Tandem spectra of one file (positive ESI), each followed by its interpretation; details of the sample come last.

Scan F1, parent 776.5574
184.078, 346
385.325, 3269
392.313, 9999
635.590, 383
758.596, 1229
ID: Composition C45H79NO7P+; not identified further. A better scan would help confirm this. Eluted at 1293 s.

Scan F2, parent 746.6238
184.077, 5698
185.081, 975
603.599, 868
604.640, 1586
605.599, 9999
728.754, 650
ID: Best ion formula, uncertain: C42H86N2O6P+. What was isolated is the M+1 isotope of that ion. Eluted at 1283 s.

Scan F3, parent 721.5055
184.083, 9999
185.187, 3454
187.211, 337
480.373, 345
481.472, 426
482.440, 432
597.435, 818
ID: Best ion formula, uncertain: C38H73O12+. A better scan would help confirm this. Much of the strong signal is not assigned to this ion. Eluted at 1281 s.

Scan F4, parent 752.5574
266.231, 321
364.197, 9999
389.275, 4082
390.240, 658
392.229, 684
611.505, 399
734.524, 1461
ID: Best ion formula, uncertain: C43H79NO7P+. A better scan would help confirm this. Eluted at 1294 s.

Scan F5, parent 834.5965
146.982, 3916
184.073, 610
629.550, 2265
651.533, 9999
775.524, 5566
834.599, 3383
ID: Best ion formula, uncertain: C46H86NNaO8P+. Class: Glycerophospholipids. Eluted at 1295 s.
Fragment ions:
834.599 C46H86NNaO8P+ precursor
775.524 C43H77NaO8P+ (loss of C3H9N)
629.550 C41H73O4+
146.982 C2H5NaO4P+

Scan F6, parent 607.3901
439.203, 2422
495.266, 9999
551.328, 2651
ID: Ion C38H56O4P+, likely [M+H]+ of C38H55O4P; structure open. Class: Organic phosphoric acids and derivatives. Eluted at 1275 s.
Fragment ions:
551.328 C34H48O4P+ (loss of C4H8)
495.266 C30H40O4P+
439.203 C26H32O4P+
Possible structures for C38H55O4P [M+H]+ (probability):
CC(C)(C)c1ccc(OP(=O)(Oc2ccc(C(C)(C)C)cc2C(C)(C)C)Oc2ccc(C(C)(C)C)cc2C(C)(C)C)cc1 (in silico) (16%)
(2-tert-butylphenyl) bis(2,4-ditert-butylphenyl) phosphate, CC(C)(C)c1ccc(OP(=O)(Oc2ccccc2C(C)(C)C)Oc2ccc(C(C)(C)C)cc2C(C)(C)C)c(C(C)(C)C)c1 (4%)
other (80%)

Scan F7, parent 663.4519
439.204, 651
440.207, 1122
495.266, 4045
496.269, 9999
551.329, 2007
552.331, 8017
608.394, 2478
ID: Likely Tris(2,4-di-tert-butylphenyl)phosphate, CC(C)(C)c1ccc(OP(=O)(Oc2ccc(C(C)(C)C)cc2C(C)(C)C)Oc2ccc(C(C)(C)C)cc2C(C)(C)C)c(C(C)(C)C)c1 (C42H63O4P, [M+H]+). Eluted at 1270 s.

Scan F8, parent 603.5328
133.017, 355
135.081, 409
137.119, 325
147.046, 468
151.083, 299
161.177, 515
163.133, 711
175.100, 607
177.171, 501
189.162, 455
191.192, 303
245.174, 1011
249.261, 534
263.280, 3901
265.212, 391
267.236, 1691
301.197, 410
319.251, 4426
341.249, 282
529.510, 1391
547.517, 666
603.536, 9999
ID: Composition C39H71O4+; not identified further. A better scan would help confirm this. Much of the strong signal is not assigned to this ion. Eluted at 1279 s.

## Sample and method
Acquired on: LTQ Velos ETD
Study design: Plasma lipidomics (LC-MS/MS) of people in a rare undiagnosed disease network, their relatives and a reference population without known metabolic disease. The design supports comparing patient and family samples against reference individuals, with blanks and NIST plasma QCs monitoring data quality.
Method: LC-MS/MS lipidomics positive mode
Run type: pooled QC
Study: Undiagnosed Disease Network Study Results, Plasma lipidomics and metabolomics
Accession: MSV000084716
